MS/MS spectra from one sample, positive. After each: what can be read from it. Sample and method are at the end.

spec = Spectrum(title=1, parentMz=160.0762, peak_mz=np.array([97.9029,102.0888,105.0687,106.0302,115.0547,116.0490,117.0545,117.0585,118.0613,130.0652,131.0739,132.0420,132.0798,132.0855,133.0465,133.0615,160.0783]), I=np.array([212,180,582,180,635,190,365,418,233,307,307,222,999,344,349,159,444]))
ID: C10H10NO+; most likely C10H9NO as [M+H]+. No structure assigned. Elutes at 0.9 min. Collision energy 15.

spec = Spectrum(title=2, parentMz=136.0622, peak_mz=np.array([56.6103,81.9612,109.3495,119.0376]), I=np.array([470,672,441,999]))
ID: The ion is C5H6N5+. A better scan would help confirm this. Some main peaks are unassigned, so the spectrum may be mixed. Elutes at 0.9 min. Collision energy 15.

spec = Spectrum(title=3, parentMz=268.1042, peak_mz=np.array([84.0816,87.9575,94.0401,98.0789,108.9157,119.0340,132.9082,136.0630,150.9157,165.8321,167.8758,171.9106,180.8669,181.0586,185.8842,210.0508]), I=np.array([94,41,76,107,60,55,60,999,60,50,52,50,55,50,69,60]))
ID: [M+H]+ of C10H13N5O4; a weak lead is Adenosine, Nc1ncnc2c1ncn2C1OC(CO)C(O)C1O or something close to it. Likely class: Purine nucleosides. Confidence 0.56. Elutes at 0.9 min. Collision energy 15.
Fragment ions: 210.0508: C8H8N3O4+ (C2H6N2 lost); 119.0340: C4H7O4+ (C6H7N5 lost); 94.0401: C4H4N3+ (C6H10N2O4 lost); 84.0816: C5H10N+ (C5H4N4O4 lost)
Chance of each structure for C10H13N5O4 [M+H]+: Adenosine, Nc1ncnc2c1ncn2C1OC(CO)C(O)C1O (0.23); not listed (0.77)

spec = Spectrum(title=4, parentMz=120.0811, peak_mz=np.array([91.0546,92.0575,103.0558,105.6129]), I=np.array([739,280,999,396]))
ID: The ion is C8H10N+. A better scan would help confirm this. Elutes at 0.9 min. Collision energy 15.

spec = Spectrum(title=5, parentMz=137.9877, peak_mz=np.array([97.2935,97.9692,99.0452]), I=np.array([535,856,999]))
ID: Reads as inorganic or metal-containing ion. A better scan would help confirm this. Confidence 0.77. Elutes at 1.2 min. Collision energy 15.

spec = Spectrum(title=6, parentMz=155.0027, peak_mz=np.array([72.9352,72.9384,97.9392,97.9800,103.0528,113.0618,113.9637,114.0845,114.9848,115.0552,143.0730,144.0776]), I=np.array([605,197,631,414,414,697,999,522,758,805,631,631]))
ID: Reads as inorganic or metal-containing ion. A better scan would help confirm this. Confidence 0.74. Elutes at 1.3 min. Collision energy 15.

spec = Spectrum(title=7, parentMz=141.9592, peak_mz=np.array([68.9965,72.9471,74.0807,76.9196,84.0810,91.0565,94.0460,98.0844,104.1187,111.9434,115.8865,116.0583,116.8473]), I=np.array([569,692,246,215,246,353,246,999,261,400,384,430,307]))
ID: Formula: undetermined. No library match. Elutes at 1.3 min. Collision energy 15.

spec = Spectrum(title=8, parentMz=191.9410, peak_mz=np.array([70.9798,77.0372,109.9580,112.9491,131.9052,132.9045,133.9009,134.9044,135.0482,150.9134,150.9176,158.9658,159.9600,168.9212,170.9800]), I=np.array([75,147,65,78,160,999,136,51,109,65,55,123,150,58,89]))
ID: Reads as inorganic or metal-containing ion. A better scan would help confirm this. Confidence 0.78. Elutes at 1.3 min. Collision energy 15.

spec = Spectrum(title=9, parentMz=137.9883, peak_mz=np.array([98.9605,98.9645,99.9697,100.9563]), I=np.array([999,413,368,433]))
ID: Reads as inorganic or metal-containing ion. A better scan would help confirm this. Confidence 0.78. Elutes at 1.3 min. Collision energy 15.

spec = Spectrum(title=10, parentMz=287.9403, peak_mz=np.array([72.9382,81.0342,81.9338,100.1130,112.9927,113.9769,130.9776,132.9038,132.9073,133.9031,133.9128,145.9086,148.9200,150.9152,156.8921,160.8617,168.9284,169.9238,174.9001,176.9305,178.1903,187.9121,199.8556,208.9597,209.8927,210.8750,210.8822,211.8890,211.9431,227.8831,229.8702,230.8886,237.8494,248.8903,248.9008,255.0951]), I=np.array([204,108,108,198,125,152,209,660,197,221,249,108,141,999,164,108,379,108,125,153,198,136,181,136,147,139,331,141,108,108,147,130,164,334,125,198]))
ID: Formula: undetermined. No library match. Elutes at 1.4 min. Collision energy 15.

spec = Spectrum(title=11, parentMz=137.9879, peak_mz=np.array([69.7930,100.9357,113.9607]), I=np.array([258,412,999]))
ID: Reads as inorganic or metal-containing ion. A better scan would help confirm this. Confidence 0.78. Elutes at 1.6 min. Collision energy 15.

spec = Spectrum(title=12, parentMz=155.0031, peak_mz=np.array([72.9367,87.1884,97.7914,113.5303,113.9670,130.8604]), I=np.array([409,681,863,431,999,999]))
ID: Reads as inorganic or metal-containing ion. A better scan would help confirm this. Confidence 0.76. Elutes at 1.7 min. Collision energy 15.

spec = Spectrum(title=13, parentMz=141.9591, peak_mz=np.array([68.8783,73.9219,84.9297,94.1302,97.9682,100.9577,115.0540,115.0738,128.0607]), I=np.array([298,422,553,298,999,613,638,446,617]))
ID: Reads as inorganic or metal-containing ion. A better scan would help confirm this. Confidence 0.77. Elutes at 1.8 min. Collision energy 15.

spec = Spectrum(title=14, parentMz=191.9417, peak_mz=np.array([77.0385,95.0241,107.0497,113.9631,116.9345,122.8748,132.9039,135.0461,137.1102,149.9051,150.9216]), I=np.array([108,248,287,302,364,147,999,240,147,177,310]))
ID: Formula: undetermined. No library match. Elutes at 1.9 min. Collision energy 15.

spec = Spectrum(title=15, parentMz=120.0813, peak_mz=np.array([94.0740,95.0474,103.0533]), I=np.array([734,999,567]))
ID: The ion is C8H10N+. A better scan would help confirm this. Some main peaks are unassigned, so the spectrum may be mixed. Elutes at 1.9 min. Collision energy 15.

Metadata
Mass spectrometer: Waters SYNAPT G2-S
